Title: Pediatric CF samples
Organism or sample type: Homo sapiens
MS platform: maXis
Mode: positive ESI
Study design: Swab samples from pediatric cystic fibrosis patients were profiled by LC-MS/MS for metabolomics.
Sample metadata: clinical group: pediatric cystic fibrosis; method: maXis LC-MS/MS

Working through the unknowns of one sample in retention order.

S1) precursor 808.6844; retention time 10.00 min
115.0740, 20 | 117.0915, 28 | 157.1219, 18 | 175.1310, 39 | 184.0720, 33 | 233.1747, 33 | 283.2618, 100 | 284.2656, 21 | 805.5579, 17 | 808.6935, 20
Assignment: By mass alone: 157.1219 C9H17O2+, 117.0915 C6H13O2+.

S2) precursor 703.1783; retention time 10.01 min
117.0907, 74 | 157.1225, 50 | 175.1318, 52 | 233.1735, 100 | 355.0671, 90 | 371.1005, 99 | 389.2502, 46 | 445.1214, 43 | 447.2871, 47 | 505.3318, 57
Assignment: By mass alone: 157.1225 C9H17O2+, 117.0907 C6H13O2+.

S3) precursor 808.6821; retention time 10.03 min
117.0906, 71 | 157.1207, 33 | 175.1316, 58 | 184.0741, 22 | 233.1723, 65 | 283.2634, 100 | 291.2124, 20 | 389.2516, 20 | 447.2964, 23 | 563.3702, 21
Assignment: Tentative composition C45H94NO10+. This scan alone may not settle the call.

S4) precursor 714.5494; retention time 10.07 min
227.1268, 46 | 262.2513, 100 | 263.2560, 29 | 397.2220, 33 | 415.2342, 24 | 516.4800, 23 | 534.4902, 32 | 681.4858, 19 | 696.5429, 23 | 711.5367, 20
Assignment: Likely the lipid HexCer 34:2;O3 (C40H75NO9, [M+H]+).

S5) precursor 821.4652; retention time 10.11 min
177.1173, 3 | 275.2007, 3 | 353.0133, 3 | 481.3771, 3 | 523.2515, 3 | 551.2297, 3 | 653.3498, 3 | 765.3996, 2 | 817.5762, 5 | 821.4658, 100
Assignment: Tentative composition C42H70NaO14+. This scan alone may not settle the call.

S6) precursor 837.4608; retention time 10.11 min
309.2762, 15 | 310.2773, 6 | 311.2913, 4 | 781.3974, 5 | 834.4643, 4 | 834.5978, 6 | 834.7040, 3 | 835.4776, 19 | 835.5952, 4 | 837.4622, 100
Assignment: Losses from the precursor: C4H8 to 781.3974.

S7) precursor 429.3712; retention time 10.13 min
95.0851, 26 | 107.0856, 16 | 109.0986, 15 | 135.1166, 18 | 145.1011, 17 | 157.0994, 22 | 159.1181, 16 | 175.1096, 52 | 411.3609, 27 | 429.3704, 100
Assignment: Losses from the precursor: H2O to 411.3609. The ion is C29H49O2+.

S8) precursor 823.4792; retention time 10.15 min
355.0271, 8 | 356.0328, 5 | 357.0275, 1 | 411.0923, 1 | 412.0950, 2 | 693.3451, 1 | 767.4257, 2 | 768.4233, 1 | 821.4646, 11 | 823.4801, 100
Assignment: Tentative composition C42H72NaO14+. This scan alone may not settle the call. Confidence 0.85.

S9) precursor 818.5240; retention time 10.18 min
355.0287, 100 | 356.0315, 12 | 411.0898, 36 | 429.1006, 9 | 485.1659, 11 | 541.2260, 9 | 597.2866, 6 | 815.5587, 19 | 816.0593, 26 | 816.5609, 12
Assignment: Tentative composition C42H76NO14+. Another ion of the same compound would help confirm this. Confidence 0.82.

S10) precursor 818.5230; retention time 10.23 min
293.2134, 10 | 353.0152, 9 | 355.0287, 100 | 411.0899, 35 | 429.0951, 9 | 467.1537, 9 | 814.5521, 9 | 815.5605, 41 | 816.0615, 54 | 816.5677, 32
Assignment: Tentative composition C42H76NO14+. Confidence 0.61.

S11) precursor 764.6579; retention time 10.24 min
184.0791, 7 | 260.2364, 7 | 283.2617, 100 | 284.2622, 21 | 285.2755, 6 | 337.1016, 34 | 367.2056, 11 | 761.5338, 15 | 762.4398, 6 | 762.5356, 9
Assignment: Tentative composition C43H90NO9+. This scan alone may not settle the call. Confidence 0.72.
Structure candidates for C43H86O9 [M+NH4]+, most likely first: CCCCCCCCCCCCCCCC(=O)OCCOCCOCCOCCOCCOCCOCCOCCCCCCCCCCCCC (0.34); none of these (0.66)

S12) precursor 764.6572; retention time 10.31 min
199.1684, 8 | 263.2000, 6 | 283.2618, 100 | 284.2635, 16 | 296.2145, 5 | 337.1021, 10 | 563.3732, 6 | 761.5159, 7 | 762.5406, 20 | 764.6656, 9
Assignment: Tentative composition C43H90NO9+. This scan alone may not settle the call. Confidence 0.72.
Structure candidates for C43H86O9 [M+NH4]+, most likely first: CCCCCCCCCCCCCCCC(=O)OCCOCCOCCOCCOCCOCCOCCOCCCCCCCCCCCCC (0.34); none of these (0.66)

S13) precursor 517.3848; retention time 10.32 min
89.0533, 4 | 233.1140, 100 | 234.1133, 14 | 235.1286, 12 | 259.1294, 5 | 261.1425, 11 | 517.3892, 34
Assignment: Tentative composition C30H54NaO5+. Another ion of the same compound would help confirm this. Confidence 0.71.

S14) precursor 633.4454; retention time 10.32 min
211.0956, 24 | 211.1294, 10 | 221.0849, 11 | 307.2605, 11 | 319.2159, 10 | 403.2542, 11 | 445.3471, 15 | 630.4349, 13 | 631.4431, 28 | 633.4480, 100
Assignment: Tentative composition C39H62NaO5+. Another ion of the same compound would help confirm this.

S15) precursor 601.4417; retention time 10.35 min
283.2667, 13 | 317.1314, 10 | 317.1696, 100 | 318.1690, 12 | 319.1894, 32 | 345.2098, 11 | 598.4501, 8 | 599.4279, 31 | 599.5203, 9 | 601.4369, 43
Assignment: Tentative composition C37H61O6+. This scan alone may not settle the call. Much of the strong signal is not assigned to this ion.
